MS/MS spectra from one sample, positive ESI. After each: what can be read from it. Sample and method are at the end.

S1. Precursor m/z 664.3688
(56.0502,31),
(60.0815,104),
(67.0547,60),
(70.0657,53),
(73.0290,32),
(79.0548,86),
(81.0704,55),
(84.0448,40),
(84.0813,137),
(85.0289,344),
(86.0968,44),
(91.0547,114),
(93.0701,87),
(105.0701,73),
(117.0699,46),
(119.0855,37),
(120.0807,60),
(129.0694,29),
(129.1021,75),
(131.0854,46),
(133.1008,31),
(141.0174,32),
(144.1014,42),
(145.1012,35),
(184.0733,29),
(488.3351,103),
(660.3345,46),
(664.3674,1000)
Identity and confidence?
Ion C35H54NO11+, likely [M+H]+ of C35H53NO11; structure open. This scan alone may not settle the call. Confidence 0.77. RT = 6.4 min.
Peaks:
m/z 56.0502 C3H6N+
m/z 60.0815 C3H10N+
m/z 67.0547 C5H7+
m/z 70.0657 C4H8N+
m/z 73.0290 C3H5O2+
m/z 79.0548 C6H7+
m/z 81.0704 C6H9+
m/z 84.0448 C4H6NO+
m/z 84.0813 C5H10N+
m/z 85.0289 C4H5O2+
m/z 86.0968 C5H12N+
m/z 91.0547 C7H7+
m/z 93.0701 C7H9+
m/z 105.0701 C8H9+
m/z 117.0699 C9H9+
m/z 119.0855 C9H11+
m/z 120.0807 C8H10N+
m/z 129.0694 C10H9+
m/z 131.0854 C10H11+
m/z 133.1008 C10H13+
m/z 144.1014 C7H14NO2+
m/z 145.1012 C11H13+
m/z 664.3674 precursor

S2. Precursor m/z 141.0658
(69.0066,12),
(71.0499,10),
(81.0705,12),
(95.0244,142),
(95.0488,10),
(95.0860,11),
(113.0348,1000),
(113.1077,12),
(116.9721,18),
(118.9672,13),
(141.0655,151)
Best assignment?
[M+H]+ of C6H8N2O2; a weak lead is ethyl 1H-imidazole-5-carboxylate, CCOC(=O)c1cnc[nH]1 or something close to it. Confidence 0.60. RT = 6.3 min.
Ranked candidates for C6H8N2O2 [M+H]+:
ethyl 1H-imidazole-5-carboxylate, CCOC(=O)c1cnc[nH]1 0.31
none of these 0.69
Peaks:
m/z 95.0244 C4H3N2O+
m/z 113.0348 C4H5N2O2+
m/z 141.0655 precursor

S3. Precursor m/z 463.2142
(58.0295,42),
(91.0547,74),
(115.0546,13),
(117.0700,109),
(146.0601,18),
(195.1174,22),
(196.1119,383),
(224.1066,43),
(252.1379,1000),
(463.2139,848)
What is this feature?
Ion formula C28H32ClN2O2+; adduct and structure open. RT = 6.3 min

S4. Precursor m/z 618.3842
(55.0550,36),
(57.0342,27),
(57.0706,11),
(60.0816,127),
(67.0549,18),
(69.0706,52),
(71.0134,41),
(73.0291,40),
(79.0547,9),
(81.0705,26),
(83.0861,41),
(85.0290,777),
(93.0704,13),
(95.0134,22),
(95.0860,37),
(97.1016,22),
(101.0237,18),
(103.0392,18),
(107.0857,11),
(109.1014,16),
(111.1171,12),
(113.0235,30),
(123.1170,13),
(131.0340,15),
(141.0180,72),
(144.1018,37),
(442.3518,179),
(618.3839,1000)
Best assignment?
Ion C31H56NO11+, likely [M+H]+ of C31H55NO11; structure open. Class: Fatty Acyls. Confidence 0.84. RT = 6.4 min.
Peaks:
m/z 55.0550 C4H7+
m/z 60.0816 C3H10N+
m/z 69.0706 C5H9+
m/z 71.0134 C3H3O2+
m/z 73.0291 C3H5O2+
m/z 83.0861 C6H11+
m/z 85.0290 C4H5O2+
m/z 95.0860 C7H11+
m/z 141.0180 C6H5O4+
m/z 144.1018 C7H14NO2+
m/z 618.3839 precursor

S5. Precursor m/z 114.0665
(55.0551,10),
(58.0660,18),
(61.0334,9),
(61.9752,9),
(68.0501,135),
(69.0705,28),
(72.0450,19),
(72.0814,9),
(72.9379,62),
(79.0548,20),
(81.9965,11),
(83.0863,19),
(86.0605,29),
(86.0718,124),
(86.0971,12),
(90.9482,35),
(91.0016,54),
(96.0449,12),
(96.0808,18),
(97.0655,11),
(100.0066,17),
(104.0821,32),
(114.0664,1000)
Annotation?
Ion formula C4H8N3O+; adduct and structure open. This scan alone may not settle the call. RT = 6.3 min

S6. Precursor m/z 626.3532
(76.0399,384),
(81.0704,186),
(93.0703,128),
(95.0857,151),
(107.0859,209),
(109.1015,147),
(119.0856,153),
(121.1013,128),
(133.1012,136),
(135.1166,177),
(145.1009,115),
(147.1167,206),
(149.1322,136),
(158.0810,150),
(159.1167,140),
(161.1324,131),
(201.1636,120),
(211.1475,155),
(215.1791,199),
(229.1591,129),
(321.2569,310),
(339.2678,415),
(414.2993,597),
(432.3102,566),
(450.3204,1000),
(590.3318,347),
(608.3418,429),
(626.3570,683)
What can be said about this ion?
[M+H]+ of C32H51NO11; a weak lead is Glycochenodeoxycholic acid 3-glucuronide, CC(CCC(=O)NCC(=O)O)C1CCC2C3C(O)CC4CC(OC5OC(C(=O)O)C(O)C(O)C5O)CCC4(C)C3CCC12C or something close to it. Class: Steroids and steroid derivatives. Confidence 0.52. RT = 6.5 min.
Ranked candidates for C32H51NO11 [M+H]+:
Glycochenodeoxycholic acid 3-glucuronide, CC(CCC(=O)NCC(=O)O)C1CCC2C3C(O)CC4CC(OC5OC(C(=O)O)C(O)C(O)C5O)CCC4(C)C3CCC12C 0.30
CC(CCC(=O)NCC(=O)O)C1CCC2C3CCC4CC(OC5OC(C(=O)O)C(O)C(O)C5O)CCC4(C)C3CC(O)C12C (in silico) 0.04
none of these 0.66
Peaks:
m/z 76.0399 C2H6NO2+
m/z 81.0704 C6H9+
m/z 93.0703 C7H9+
m/z 95.0857 C7H11+
m/z 107.0859 C8H11+
m/z 109.1015 C8H13+
m/z 119.0856 C9H11+
m/z 121.1013 C9H13+
m/z 133.1012 C10H13+
m/z 135.1166 C10H15+
m/z 145.1009 C11H13+
m/z 147.1167 C11H15+
m/z 149.1322 C11H17+
m/z 158.0810 C7H12NO3+
m/z 159.1167 C12H15+
m/z 161.1324 C12H17+
m/z 201.1636 C15H21+
m/z 229.1591 C16H21O+
m/z 626.3570 precursor

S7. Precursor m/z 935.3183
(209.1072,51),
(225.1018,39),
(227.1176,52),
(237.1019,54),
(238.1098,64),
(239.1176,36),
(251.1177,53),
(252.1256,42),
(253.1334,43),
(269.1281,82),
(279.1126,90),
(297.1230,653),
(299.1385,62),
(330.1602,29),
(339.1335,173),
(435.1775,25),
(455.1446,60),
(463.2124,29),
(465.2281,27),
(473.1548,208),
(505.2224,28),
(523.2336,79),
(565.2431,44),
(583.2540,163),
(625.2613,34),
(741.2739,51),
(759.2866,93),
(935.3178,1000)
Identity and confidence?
Ion C45H51N4O18+, likely [M+H]+ of C45H50N4O18; structure open. RT = 6.5 min

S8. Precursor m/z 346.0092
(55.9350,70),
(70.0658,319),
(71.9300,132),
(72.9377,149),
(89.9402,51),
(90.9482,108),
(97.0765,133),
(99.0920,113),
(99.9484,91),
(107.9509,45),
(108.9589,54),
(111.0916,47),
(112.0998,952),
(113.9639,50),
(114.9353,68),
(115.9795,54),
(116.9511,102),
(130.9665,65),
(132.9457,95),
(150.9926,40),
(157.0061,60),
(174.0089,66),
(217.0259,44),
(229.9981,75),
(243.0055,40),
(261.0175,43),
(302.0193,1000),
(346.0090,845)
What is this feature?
Likely iron adduct ion: FeC10H14N2O8+. Confidence 0.67. RT = 6.5 min

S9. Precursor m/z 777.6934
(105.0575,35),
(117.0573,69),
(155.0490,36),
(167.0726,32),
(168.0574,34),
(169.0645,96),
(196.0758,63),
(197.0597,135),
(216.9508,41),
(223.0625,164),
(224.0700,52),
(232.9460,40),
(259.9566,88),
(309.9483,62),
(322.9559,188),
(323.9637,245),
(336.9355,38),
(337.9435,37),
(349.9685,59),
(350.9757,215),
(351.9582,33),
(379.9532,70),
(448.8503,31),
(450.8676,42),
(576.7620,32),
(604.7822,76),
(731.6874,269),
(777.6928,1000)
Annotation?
Ion formula C47H94NaO6+; adduct and structure open. RT = 6.4 min

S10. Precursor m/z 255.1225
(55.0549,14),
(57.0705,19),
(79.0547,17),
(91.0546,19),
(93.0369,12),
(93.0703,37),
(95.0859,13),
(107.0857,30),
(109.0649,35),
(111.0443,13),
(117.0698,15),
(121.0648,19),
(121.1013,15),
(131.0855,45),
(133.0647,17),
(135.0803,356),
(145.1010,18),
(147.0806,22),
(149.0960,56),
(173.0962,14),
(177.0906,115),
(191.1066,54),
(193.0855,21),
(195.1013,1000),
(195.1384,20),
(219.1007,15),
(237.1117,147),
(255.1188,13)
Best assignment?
[M+H]+ of C13H18O5; a weak lead is 3,4-dimethyl-5-carboxyethyl-2-furanbutanoic acid, Cc1c(CCCC(=O)O)oc(CCC(=O)O)c1C or something close to it. Confidence 0.51. RT = 6.4 min.
Ranked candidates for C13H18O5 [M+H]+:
3,4-dimethyl-5-carboxyethyl-2-furanbutanoic acid, Cc1c(CCCC(=O)O)oc(CCC(=O)O)c1C 0.33
4-methyl-5-carboxyethyl-2-furanpentanoic acid, Cc1cc(CCCCC(=O)O)oc1CCC(=O)O 0.19
none of these 0.48
Peaks:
m/z 131.0855 C10H11+
m/z 135.0803 C9H11O+
m/z 149.0960 C10H13O+
m/z 177.0906 C11H13O2+
m/z 191.1066 C12H15O2+
m/z 195.1013 C11H15O3+

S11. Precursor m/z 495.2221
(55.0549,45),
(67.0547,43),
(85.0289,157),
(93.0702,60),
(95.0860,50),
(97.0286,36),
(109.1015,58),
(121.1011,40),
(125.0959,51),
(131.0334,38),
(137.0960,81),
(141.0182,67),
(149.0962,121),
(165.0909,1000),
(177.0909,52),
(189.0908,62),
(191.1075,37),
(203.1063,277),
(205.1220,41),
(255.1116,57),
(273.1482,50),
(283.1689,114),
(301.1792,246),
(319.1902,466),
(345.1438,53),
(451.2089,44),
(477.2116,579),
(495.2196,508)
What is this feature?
By mass alone: 149.0962 C10H13O+, 137.0960 C9H13O+, 109.1015 C8H13+, 95.0860 C7H11+, 93.0702 C7H9+, 85.0289 C4H5O2+. Candidate ion formulas, none certain: C24H30F3N4O4+ (score 0.09, explains 97%). RT = 6.5 min

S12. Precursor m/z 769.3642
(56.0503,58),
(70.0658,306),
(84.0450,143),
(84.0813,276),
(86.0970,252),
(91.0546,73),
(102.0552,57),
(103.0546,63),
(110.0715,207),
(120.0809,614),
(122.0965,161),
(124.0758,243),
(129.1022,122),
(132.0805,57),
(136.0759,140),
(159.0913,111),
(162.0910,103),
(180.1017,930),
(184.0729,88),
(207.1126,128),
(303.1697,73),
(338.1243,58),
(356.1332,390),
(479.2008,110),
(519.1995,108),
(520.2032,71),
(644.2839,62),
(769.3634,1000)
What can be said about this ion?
By mass alone: 136.0759 C8H10NO+, 129.1022 C6H13N2O+, 124.0758 C7H10NO+, 122.0965 C8H12N+, 120.0809 C8H10N+, 110.0715 C5H8N3+, 103.0546 C8H7+, 102.0552 C4H8NO2+, 91.0546 C7H7+, 86.0970 C5H12N+, 84.0813 C5H10N+, 84.0450 C4H6NO+, 70.0658 C4H8N+. RT = 6.5 min

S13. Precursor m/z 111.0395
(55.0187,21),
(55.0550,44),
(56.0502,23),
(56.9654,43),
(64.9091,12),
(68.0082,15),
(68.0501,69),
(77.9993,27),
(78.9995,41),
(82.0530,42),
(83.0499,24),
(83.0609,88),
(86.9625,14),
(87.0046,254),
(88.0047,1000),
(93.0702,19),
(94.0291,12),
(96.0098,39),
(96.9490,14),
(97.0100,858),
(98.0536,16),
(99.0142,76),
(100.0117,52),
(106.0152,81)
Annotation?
No confident match or formula. RT = 6.3 min

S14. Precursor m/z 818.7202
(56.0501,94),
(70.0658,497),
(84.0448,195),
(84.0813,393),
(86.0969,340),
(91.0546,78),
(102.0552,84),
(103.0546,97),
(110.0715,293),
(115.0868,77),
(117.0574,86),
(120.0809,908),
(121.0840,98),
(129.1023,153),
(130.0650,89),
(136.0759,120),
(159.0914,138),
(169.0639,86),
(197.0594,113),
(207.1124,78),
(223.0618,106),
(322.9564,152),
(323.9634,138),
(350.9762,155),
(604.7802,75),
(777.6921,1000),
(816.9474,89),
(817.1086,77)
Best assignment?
Ion formula C49H97NNaO6+; adduct and structure open. This ion alone may not settle the call. Confidence 0.97. RT = 6.4 min.
Peaks:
m/z 56.0501 C3H6N+
m/z 70.0658 C4H8N+
m/z 84.0448 C4H6NO+
m/z 84.0813 C5H10N+
m/z 86.0969 C5H12N+
m/z 91.0546 C7H7+
m/z 102.0552 C4H8NO2+
m/z 103.0546 C8H7+
m/z 120.0809 C8H10N+
m/z 130.0650 C9H8N+
m/z 136.0759 C8H10NO+

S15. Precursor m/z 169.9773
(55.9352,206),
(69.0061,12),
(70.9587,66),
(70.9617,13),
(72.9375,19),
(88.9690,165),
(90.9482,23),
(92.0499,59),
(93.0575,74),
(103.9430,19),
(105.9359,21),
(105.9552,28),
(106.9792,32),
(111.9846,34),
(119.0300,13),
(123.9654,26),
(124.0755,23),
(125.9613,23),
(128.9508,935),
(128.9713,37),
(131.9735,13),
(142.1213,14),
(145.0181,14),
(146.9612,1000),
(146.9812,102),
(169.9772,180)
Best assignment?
Likely inorganic or metal-containing ion. Confidence 0.80. RT = 6.3 min

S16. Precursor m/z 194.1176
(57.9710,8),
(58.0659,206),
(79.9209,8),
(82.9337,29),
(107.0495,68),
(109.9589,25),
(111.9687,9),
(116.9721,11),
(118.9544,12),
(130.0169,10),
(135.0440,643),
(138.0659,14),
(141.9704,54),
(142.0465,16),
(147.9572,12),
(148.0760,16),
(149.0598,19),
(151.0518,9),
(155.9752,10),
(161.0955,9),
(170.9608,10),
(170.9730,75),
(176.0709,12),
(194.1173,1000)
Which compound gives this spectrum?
Ion C11H16NO2+, likely [M+H]+ of C11H15NO2; structure open. This scan alone may not settle the call. Confidence 0.72. RT = 6.3 min.
Peaks:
m/z 58.0659 C3H8N+
m/z 107.0495 C7H7O+
m/z 135.0440 C8H7O2+
m/z 194.1173 precursor

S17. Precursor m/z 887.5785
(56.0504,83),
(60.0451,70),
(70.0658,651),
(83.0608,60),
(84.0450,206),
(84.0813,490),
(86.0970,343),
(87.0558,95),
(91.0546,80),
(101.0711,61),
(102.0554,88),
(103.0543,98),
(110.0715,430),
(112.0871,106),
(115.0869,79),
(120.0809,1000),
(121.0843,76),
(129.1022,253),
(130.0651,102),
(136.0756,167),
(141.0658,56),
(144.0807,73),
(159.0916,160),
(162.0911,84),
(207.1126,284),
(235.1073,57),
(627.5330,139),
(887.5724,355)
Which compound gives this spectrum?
By mass alone: 141.0658 C6H9N2O2+, 136.0756 C8H10NO+, 130.0651 C9H8N+, 129.1022 C6H13N2O+, 120.0809 C8H10N+, 115.0869 C5H11N2O+, 112.0871 C5H10N3+, 110.0715 C5H8N3+, 103.0543 C8H7+, 102.0554 C4H8NO2+, 101.0711 C4H9N2O+, 91.0546 C7H7+, 87.0558 C3H7N2O+, 86.0970 C5H12N+, 84.0813 C5H10N+, 84.0450 C4H6NO+, 83.0608 C4H7N2+, 70.0658 C4H8N+, 60.0451 C2H6NO+. RT = 6.4 min

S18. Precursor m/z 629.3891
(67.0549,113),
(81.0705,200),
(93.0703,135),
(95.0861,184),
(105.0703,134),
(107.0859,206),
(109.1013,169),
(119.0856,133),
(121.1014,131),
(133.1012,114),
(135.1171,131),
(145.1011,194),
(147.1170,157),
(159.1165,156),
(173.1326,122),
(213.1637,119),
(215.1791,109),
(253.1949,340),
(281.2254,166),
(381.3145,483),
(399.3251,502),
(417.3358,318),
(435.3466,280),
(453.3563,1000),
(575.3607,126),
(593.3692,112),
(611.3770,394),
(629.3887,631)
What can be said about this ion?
Ion C33H57O11+, likely [M+H]+ of C33H56O11; structure open. RT = 6.4 min

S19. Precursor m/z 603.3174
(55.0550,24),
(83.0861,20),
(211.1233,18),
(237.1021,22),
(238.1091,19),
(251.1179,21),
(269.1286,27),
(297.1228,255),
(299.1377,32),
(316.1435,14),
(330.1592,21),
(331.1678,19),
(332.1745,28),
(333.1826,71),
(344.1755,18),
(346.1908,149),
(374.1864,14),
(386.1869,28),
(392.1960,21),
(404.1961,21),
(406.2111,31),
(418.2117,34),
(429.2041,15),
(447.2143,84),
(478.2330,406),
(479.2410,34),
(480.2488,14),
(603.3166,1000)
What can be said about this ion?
Ion formula probably C29H48NO12+. The selected precursor is its M+1 isotope peak. RT = 6.5 min

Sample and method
Organism or sample type: Homo sapiens
Study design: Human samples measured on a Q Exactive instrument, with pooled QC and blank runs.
This injection: method: Q Exactive
Study: data grenoble-08-06-2020-blabla
Tags: chu
